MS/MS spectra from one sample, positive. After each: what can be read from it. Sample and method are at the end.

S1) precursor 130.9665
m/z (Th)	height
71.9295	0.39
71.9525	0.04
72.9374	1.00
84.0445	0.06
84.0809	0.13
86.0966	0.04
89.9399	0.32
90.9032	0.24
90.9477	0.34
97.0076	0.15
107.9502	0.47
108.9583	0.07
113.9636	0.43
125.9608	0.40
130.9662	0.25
Likely inorganic or metal-containing ion. RT 1.9 min.

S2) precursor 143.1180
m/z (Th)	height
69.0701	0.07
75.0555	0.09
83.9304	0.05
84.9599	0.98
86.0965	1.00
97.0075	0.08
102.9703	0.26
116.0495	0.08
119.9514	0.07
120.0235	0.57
The ion is C7H15N2O+. Much of the strong signal is not assigned to this ion. RT 1.9 min.

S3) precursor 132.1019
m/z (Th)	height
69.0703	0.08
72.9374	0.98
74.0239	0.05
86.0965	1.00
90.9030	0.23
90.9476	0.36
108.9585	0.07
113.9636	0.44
C6H14NO2+; most likely C6H13NO2 as [M+H]+. No structure assigned. Much of the strong signal is not assigned to this ion. RT 1.9 min.

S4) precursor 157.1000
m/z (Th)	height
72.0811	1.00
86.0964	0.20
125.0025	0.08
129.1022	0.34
No confident formula. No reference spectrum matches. RT 1.9 min.

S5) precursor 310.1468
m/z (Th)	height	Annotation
100.0214	0.17	C4H6NS+
146.0270	0.68	C5H8NO2S+
197.0898	0.14
310.1454	1.00	C16H24NO3S+ (precursor)
C16H24NO3S+; most likely C16H23NO3S as [M+H]+. No structure assigned. A better scan would help confirm this. RT 2.0 min.

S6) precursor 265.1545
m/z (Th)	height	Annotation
55.0548	0.05	C4H7+
72.0810	1.00	C4H10N+
120.0808	0.13	C8H10N+
166.0862	0.13	C9H12NO2+ (C5H9NO lost)
[M+H]+ of C14H20N2O3; probably Valylphenylalanine, CC(C)C(N)C(=O)NC(Cc1ccccc1)C(=O)O or a near isomer. RT 2.0 min.
Candidates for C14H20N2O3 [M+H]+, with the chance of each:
Valylphenylalanine, CC(C)C(N)C(=O)NC(Cc1ccccc1)C(=O)O 0.77
not listed 0.23

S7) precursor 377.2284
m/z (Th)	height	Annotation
66.0877	0.06
70.0655	0.25	C4H8N+
73.9789	0.05
81.0337	0.08	C5H5O+
86.0966	0.49	C5H12N+
96.0443	0.13	C5H6NO+
164.1071	0.56	C10H14NO+
166.1226	0.12	C10H16NO+
172.0749	0.06	C11H10NO+
182.1173	0.13	C10H16NO2+
182.9639	0.06
187.2321	0.06
200.1281	0.68	C10H18NO3+
218.1365	0.07
277.1905	0.10	C16H25N2O2+
323.1965	1.00	C17H27N2O4+ (3 H2O lost)
357.1980	0.06
359.2172	0.22	C17H31N2O6+ (H2O lost)
377.2266	0.06	C17H33N2O7+ (precursor)
C17H33N2O7+; most likely C17H32N2O7 as [M+H]+. No structure assigned. RT 2.1 min.

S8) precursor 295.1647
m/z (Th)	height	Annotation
86.0964	0.15	C5H12N+
110.0713	0.30
119.0493	0.06	C8H7O+
136.0757	1.00	C8H10NO+
249.1338	0.24
[M+H]+ of C15H22N2O4; probably H-Tyr-Leu-OH, CC(C)CC(NC(=O)C(N)Cc1ccc(O)cc1)C(=O)O or a near isomer. RT 2.1 min.

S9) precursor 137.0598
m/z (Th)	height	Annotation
91.0542	0.84	C7H7+ (CH2O2 lost)
92.0577	0.05
96.0444	0.14
109.0644	0.09	C7H9O+ (CO lost)
114.9706	0.10
119.0492	0.49	C8H7O+ (H2O lost)
122.0363	0.04
137.0598	1.00	C8H9O2+ (precursor)
Tentatively Phenylacetic acid, O=C(O)Cc1ccccc1 (C8H8O2, [M+H]+). RT 2.1 min.
Candidates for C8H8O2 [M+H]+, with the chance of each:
Phenylacetic acid, O=C(O)Cc1ccccc1 0.62
2'-Hydroxyacetophenone, CC(=O)c1ccccc1O 0.03
not listed 0.35

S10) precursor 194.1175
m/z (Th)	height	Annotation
58.0656	0.17	C3H8N+
135.0440	0.68	C8H7O2+ (C3H9N lost)
194.1174	1.00	C11H16NO2+ (precursor)
Tentatively (4-carboxyphenyl)methyl-trimethylazanium, C[N+](C)(C)Cc1ccc(C(=O)O)cc1 (C11H16NO2, [M]+). RT 2.1 min.
Candidates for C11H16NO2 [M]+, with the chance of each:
(4-carboxyphenyl)methyl-trimethylazanium, C[N+](C)(C)Cc1ccc(C(=O)O)cc1 0.58
(3-carboxyphenyl)methyl-trimethylazanium, C[N+](C)(C)Cc1cccc(C(=O)O)c1 0.06
not listed 0.36

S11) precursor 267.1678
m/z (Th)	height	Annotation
57.0783	0.04
70.0656	0.04	C4H8N+
77.0078	0.04
120.0806	0.07	C8H10N+
136.1517	0.05
154.0839	0.33	C6H13NNaO2+
267.1677	1.00	C12H24N2NaO3+ (precursor)
Ion formula probably C12H24N2NaO3+. Another ion of the same compound would help confirm this. RT 2.1 min.

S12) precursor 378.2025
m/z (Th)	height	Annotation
70.0654	1.00	C4H8N+
72.0810	0.07	C4H10N+
86.0965	0.07	C5H12N+
136.0758	0.45	C8H10NO+
200.1275	0.05	C10H18NO3+
215.1391	1.00	C10H19N2O3+
216.1423	0.05
233.1283	0.16	C13H17N2O2+
261.1230	0.10	C14H17N2O3+
323.1958	0.08	C17H27N2O4+ (C2HNO lost)
378.2022	0.09	C19H28N3O5+ (precursor)
Tentatively Tyr-Pro-Val, CC(C)C(NC(=O)C1CCCN1C(=O)C(N)Cc1ccc(O)cc1)C(=O)O or a related isomer (C19H27N3O5, [M+H]+). Class: Carboxylic acids and derivatives. RT 2.1 min.
Candidates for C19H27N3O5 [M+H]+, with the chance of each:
Tyr-Pro-Val, CC(C)C(NC(=O)C1CCCN1C(=O)C(N)Cc1ccc(O)cc1)C(=O)O 0.69
not listed 0.31

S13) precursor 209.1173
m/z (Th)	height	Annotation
71.0494	0.08	C4H7O+
79.0543	0.10	C6H7+
91.9112	0.06
93.0698	0.09	C7H9+
107.0491	0.09	C7H7O+
107.0852	0.12	C8H11+
118.8779	0.05
119.0853	0.07	C9H11+ (C3H6O3 lost)
121.0650	0.10	C8H9O+ (C4H8O2 lost)
121.1014	0.24	C9H13+ (C3H4O3 lost)
131.0858	0.48	C10H11+ (C2H6O3 lost)
145.1015	0.37	C11H13+ (CH2O2 + H2O lost)
149.0598	0.10	C9H9O2+ (C3H8O lost)
149.0963	1.00	C10H13O+ (C2H4O2 lost)
163.1117	0.38	C11H15O+ (CH2O2 lost)
165.0908	0.09	C10H13O2+ (C2H4O lost)
173.0963	0.06	C12H13O+ (2 H2O lost)
191.1068	0.57	C12H15O2+ (H2O lost)
192.1105	0.06
209.1162	0.69	C12H17O3+ (precursor)
Tentatively 12-hydroxyjasmonic acid, O=C(O)CC1CCC(=O)C1CC=CCCO or a related isomer (C12H18O4, [M+H-H2O]+). RT 2.2 min.
Candidates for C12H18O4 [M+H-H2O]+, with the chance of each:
12-hydroxyjasmonic acid, O=C(O)CC1CCC(=O)C1CC=CCCO 0.11
4'-hydroxyjasmonic acid, CC(O)C=CCC1C(=O)CCC1CC(=O)O 0.06
not listed 0.83

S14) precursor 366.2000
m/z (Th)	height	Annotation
86.0964	0.55	C5H12N+
110.0710	0.05	C5H8N3+
120.0808	1.00	C8H10N+
155.0421	0.04
157.1340	0.05	C8H17N2O+
233.1644	0.39	C14H21N2O+
254.1115	0.11
261.1595	0.06	C15H21N2O2+
Tentatively Phe-Leu-Ser, CC(C)CC(NC(=O)C(N)Cc1ccccc1)C(=O)NC(CO)C(=O)O or a related isomer (C18H27N3O5, [M+H]+). RT 2.2 min.
Candidates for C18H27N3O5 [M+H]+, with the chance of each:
Phe-Ile-Ser, CCC(C)C(NC(=O)C(N)Cc1ccccc1)C(=O)NC(CO)C(=O)O 0.17
Phe-Leu-Ser, CC(C)CC(NC(=O)C(N)Cc1ccccc1)C(=O)NC(CO)C(=O)O 0.17
Leu-Phe-Ser, CC(C)CC(N)C(=O)NC(Cc1ccccc1)C(=O)NC(CO)C(=O)O 0.03
not listed 0.63

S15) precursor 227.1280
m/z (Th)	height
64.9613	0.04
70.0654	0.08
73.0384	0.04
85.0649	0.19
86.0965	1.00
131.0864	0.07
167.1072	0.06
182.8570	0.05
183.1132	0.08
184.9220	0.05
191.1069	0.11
Losses from the precursor: 2 H2O to 191.1069. By mass alone: 167.1072 C10H15O2+, 86.0965 C5H12N+, 85.0649 C5H9O+, 70.0654 C4H8N+. No confident formula. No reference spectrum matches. RT 2.2 min.

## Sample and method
Sample origin: Mus musculus
Acquired on: Q Exactive
Treatment: heat-killed Mycobacterium vaccae immunization (vs vehicle)
Material: feces
Latitude and longitude as deposited: 40.10 N, 107.25 W
Social defeat: SD
Strain: C57BL/6N
Method: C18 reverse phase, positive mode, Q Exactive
Setting: chronic disruption of rhythms
Time: day 48
Data set: ONR Primary - Stool
Repository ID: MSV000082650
